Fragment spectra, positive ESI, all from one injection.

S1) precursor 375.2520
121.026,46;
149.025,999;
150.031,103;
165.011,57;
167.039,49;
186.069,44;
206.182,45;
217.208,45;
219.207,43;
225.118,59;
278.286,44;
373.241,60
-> Tentative composition C23H35O4+. Some main peaks are unassigned, so the spectrum may be mixed. Eluted at 7.9 min.

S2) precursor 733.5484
184.018,23;
184.075,999 <C12H10NO+>;
185.060,28;
185.081,38;
186.085,26;
226.942,25;
341.173,23;
343.223,33;
393.336,22;
394.308,20;
413.284,37;
420.301,22;
731.527,27;
733.548,591 <C39H78N2O8P+ precursor>
-> Tentative composition C39H78N2O8P+. This ion alone may not settle the call. Eluted at 8.3 min.

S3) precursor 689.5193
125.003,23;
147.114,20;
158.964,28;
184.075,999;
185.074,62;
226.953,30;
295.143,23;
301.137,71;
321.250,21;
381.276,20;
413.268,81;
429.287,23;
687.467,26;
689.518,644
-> Tentative composition C37H74N2O7P+. Eluted at 8.3 min.

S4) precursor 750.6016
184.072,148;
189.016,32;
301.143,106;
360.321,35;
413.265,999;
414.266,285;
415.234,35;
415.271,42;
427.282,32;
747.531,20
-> Tentative formulas, best first: C48H80NO5+ (score 0.47, explains 83%). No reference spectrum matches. Eluted at 8.3 min.

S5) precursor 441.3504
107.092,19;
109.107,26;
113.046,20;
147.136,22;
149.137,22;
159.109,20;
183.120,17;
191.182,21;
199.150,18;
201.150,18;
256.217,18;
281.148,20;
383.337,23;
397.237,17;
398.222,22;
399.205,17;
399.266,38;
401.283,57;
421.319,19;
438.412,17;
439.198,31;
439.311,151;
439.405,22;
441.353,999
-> Tentative composition C24H50NaO5+. This ion alone may not settle the call. Eluted at 7.8 min.

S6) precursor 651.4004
184.064,22;
203.055,32;
613.396,26;
615.319,97;
615.423,999 <C35H60NaO7+>;
616.423,353;
617.431,96;
648.358,23;
649.325,30;
649.364,37;
651.394,579 <C35H61ClNaO7+ precursor>
-> Ion C35H61ClNaO7+, likely [M+Na]+ of C35H61ClO7; structure open. Eluted at 7.7 min.
Ranked candidates for C35H61ClO7 [M+Na]+: CCC(CCC(C)C1CCC2C3CC(Cl)C4(O)CC(OC5OC(CO)C(O)C(O)C5O)CCC4(C)C3CCC12C)C(C)C, p=0.46; something else, p=0.54

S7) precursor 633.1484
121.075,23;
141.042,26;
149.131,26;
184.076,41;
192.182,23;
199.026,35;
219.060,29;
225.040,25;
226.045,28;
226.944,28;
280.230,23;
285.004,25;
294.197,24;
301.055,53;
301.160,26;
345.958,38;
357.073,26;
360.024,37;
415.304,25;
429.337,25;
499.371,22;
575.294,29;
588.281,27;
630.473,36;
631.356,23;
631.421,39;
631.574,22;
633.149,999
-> Likely siloxane background ion. This scan alone may not settle the call. Eluted at 8.1 min.

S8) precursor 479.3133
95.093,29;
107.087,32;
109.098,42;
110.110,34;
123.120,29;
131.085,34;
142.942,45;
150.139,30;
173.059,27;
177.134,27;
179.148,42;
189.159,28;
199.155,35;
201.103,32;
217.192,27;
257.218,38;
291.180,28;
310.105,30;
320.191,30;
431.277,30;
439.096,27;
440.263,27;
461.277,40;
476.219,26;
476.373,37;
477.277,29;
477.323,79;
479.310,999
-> Tentative composition C24H48O7P+. This ion alone may not settle the call. Eluted at 7.6 min.

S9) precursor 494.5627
102.125,21;
158.156,9;
184.080,9;
227.034,10;
242.284,27 <C16H36N+>;
268.299,19 <C18H38N+>;
269.197,10;
270.314,91 <C18H40N+>;
298.349,26 <C20H44N+>;
299.272,8;
369.089,9;
411.195,11;
427.238,9;
432.193,9;
477.347,10;
491.330,12;
492.293,10;
492.361,17;
494.563,999 <C34H72N+ precursor>
-> Tentatively Dihexadecyldimethylammonium, CCCCCCCCCCCCCCCC[N+](C)(C)CCCCCCCCCCCCCCCC or a related isomer (C34H72N, [M]+). Eluted at 8.2 min.
Ranked candidates for C34H72N [M]+: Dihexadecyldimethylammonium, CCCCCCCCCCCCCCCC[N+](C)(C)CCCCCCCCCCCCCCCC, p=0.36; something else, p=0.64

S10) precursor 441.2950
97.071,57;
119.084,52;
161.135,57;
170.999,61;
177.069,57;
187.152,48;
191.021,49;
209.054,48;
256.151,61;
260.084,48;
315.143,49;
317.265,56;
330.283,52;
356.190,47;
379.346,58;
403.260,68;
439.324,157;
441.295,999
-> Ion formula C26H42NaO4+; adduct and structure open. This scan alone may not settle the call. Eluted at 8.4 min.

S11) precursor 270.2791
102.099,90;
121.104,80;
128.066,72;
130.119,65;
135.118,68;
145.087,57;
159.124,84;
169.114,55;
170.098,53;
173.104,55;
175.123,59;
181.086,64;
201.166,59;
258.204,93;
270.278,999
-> Ion formula C17H36NO+; adduct and structure open. This scan alone may not settle the call. Eluted at 7.3 min.

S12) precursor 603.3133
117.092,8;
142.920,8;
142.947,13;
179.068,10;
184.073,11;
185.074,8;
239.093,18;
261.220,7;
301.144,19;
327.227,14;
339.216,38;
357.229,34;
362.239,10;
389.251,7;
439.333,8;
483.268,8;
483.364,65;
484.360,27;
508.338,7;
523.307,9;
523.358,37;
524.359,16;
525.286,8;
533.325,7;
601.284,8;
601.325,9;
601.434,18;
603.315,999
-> Precursor loses SO3 to 523.358. Fragments with one fitting formula: 117.092 C6H13O2+. Formula: undetermined. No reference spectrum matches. Eluted at 7.6 min.

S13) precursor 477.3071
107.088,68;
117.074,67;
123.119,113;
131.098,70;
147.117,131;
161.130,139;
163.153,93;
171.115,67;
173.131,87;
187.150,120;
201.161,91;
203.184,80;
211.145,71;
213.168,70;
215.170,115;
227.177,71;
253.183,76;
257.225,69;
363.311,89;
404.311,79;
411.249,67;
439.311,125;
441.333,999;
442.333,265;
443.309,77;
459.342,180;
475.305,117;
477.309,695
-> Precursor loses HCl to 441.333. Fragments with one fitting formula: 147.117 C11H15+. Formula: undetermined. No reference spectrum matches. Eluted at 7.1 min.

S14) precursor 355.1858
104.074,51;
107.096,54;
121.084,41 <C5H13O3+>;
131.092,57;
133.092,53;
137.065,51;
143.089,76;
150.137,44;
159.122,54;
165.058,43;
169.112,43;
171.009,177;
172.000,49;
184.081,91;
189.021,75;
189.170,61;
191.174,51;
213.156,63;
245.078,999;
246.078,131;
247.080,60;
259.092,48 <C13H16NaO4+>;
271.094,41 <C14H16NaO4+>;
287.260,52;
311.070,41;
336.274,41;
339.243,41;
355.191,166 <C20H28NaO4+ precursor>
-> Ion C20H28NaO4+, likely [M+Na]+ of C20H28O4; structure open. This scan alone may not settle the call. Eluted at 7.2 min.

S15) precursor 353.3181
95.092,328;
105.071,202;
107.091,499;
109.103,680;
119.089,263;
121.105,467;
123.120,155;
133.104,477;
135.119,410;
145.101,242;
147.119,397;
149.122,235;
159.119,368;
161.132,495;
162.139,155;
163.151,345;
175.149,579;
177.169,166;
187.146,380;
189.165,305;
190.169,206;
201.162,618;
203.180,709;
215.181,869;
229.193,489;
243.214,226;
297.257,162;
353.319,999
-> Tentative composition C26H41+. Eluted at 7.6 min.

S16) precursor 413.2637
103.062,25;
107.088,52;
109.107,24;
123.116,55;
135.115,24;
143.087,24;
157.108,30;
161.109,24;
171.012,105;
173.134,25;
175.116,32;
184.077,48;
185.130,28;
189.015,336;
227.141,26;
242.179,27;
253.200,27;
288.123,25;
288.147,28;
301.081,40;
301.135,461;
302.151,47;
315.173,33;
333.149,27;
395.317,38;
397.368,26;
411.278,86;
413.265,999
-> Tentative composition C24H38NaO4+. Eluted at 8.2 min.

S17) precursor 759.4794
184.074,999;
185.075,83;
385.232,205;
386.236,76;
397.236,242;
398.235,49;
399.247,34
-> Tentative composition C39H74KN2NaO6P+. This ion alone may not settle the call. Eluted at 7.9 min.

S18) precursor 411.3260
95.087,54;
107.088,69;
109.101,133 <C8H13+>;
111.083,121;
119.091,92;
133.088,45;
133.106,45;
135.119,66;
137.097,999 <C9H13O+>;
138.100,67;
139.110,73 <C9H15O+>;
147.119,94;
149.138,84;
161.134,169;
175.150,162;
184.078,56;
187.143,56;
189.159,49;
201.164,151 <C15H21+>;
213.159,57;
215.169,55;
217.162,43;
245.087,44;
255.210,70 <C19H27+>;
257.226,226 <C19H29+>;
355.292,47;
373.249,53;
395.329,44
-> Tentative composition C28H43O2+. Eluted at 7.5 min.

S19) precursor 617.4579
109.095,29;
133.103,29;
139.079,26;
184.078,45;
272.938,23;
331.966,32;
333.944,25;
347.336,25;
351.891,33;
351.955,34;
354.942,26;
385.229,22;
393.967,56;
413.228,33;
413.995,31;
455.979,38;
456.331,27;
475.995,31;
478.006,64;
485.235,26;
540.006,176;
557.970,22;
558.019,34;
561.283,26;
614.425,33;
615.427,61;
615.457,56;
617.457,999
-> Tentative composition C32H66NaO9+. This ion alone may not settle the call. Eluted at 7.8 min.

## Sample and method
Source given for the study: animalia
MS platform: maXis
Preparation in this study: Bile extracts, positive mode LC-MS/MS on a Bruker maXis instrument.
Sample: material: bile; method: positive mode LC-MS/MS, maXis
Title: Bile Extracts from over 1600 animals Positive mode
Tags: Bile Acids, Animals, Bile Salts
